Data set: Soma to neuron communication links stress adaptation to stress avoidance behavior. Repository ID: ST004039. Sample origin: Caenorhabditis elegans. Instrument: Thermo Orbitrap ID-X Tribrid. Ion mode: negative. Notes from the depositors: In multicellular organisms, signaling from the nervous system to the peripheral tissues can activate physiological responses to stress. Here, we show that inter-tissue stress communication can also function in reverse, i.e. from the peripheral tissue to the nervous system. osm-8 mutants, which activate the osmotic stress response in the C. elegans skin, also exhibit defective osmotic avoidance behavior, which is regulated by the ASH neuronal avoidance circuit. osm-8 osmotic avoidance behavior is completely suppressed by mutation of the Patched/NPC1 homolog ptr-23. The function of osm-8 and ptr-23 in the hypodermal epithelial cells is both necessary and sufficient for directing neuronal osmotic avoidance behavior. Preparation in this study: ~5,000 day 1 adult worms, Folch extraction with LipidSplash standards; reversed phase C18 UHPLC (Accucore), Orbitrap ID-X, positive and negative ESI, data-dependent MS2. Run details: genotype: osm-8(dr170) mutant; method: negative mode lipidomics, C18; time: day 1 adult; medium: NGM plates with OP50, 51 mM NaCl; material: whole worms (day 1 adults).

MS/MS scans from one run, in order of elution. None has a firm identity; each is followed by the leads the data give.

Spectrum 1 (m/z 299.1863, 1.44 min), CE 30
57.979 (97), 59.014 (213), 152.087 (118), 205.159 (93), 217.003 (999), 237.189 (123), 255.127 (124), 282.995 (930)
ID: Ion formula probably C16H27O5-. This ion alone may not settle the call. The spectrum may be mixed.

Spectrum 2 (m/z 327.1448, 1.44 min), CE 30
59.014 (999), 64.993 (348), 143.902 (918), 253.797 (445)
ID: Ion formula probably C16H23O7-. A better scan would help confirm this. The spectrum may be mixed.

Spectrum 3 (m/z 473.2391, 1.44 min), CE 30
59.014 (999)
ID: Ion formula probably C23H37O10-. This ion alone may not settle the call. The spectrum may be mixed.
Fragment ions: 59.014 C2H3O2-

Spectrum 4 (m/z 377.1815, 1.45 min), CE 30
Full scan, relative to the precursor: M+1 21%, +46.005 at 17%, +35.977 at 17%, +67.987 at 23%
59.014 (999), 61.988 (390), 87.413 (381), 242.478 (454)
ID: Ion formula probably C17H29O9-. A better scan would help confirm this. Some main peaks are unassigned, so the spectrum may be mixed.

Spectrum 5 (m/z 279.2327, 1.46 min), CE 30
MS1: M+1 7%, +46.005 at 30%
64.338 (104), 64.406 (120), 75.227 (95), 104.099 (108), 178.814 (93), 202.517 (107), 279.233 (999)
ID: The ion is C18H31O2-. A better scan would help confirm this.

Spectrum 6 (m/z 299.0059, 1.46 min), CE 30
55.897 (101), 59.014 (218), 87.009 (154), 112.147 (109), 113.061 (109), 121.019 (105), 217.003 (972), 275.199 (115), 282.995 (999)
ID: No confident formula. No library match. The spectrum may be mixed.

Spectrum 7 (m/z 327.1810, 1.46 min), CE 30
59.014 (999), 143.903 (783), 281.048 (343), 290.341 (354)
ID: The ion is C17H27O6-. The spectrum may be mixed.

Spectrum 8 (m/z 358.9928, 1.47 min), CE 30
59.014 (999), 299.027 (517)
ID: Formula candidates: C13H12ClN2O4S2-, score 0.51. Top candidate: [M-H]- of C13H13ClN2O4S2. Assuming C13H12ClN2O4S2-: assigned ions: 299.027 C12H12ClN2O3S-, 59.014 C2H3O2-. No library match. The spectrum may be mixed.

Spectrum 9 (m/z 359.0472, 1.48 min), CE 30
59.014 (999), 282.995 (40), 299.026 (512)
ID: Precursor loses C2H4O2 to 299.026. Formula candidates: C22H12ClO3-, score 0.34. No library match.

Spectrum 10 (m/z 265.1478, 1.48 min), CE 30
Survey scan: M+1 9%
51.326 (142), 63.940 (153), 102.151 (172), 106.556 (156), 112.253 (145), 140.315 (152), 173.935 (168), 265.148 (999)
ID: The ion is C12H25O4S-. A better scan would help confirm this. Some main peaks are unassigned, so the spectrum may be mixed.

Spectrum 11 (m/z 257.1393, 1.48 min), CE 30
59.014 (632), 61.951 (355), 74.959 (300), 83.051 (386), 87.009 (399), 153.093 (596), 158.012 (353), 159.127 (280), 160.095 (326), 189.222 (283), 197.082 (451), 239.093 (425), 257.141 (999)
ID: The ion is C13H21O5-. A better scan would help confirm this. The spectrum may be mixed.
Chance of each structure for C13H22O5 [M-H]-: 2-(2-methylpropyl)-4-oxononanedioic acid, CC(C)CC(CC(=O)CCCCC(=O)O)C(=O)O: 0.08 | CC1C(O)CC(C2COC(C)(C)O2)OC1CC=O: 0.05 | none of these: 0.87
Fragment ions: 59.014 C2H3O2- | 83.051 C5H7O- | 87.009 C3H3O3- | 153.093 C9H13O2- | 197.082 C10H13O4- | 257.141 precursor

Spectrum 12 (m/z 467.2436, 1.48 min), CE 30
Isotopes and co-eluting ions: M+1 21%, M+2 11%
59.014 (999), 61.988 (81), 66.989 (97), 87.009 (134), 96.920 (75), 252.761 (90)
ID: No confident formula. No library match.

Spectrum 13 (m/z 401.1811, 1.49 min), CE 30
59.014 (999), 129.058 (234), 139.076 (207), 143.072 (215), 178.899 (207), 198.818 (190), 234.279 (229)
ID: Ion formula probably C19H29O9-. The spectrum may be mixed.
Fragment ions: 59.014 C2H3O2- | 139.076 C8H11O2- | 143.072 C7H11O3-

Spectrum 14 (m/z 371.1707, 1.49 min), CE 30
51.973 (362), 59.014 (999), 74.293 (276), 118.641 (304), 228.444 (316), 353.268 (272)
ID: Ion formula probably C18H27O8-. Some main peaks are unassigned, so the spectrum may be mixed. The spectrum may be mixed.

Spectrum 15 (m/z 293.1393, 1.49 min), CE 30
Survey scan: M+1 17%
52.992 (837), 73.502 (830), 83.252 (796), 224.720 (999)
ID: Ion formula probably C16H21O5-. A better scan would help confirm this. Some main peaks are unassigned, so the spectrum may be mixed.

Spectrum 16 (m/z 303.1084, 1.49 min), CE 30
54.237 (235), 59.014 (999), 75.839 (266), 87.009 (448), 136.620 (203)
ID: Ion formula probably C13H19O8-. The spectrum may be mixed.
Fragment ions: 59.014 C2H3O2- | 87.009 C3H3O3-

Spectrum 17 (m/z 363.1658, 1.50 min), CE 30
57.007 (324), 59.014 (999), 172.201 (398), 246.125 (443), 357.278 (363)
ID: Ion formula probably C16H27O9-. A better scan would help confirm this. The spectrum may be mixed.

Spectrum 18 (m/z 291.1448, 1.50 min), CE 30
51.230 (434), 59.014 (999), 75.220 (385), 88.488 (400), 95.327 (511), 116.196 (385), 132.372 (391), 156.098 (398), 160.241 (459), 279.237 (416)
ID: Ion formula probably C13H23O7-. A better scan would help confirm this. Some main peaks are unassigned, so the spectrum may be mixed. The spectrum may be mixed.

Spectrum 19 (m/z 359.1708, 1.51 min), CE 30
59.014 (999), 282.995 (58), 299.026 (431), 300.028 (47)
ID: Ion formula probably C17H27O8-. A better scan would help confirm this. The spectrum may be mixed.
Fragment ions: 59.014 C2H3O2-
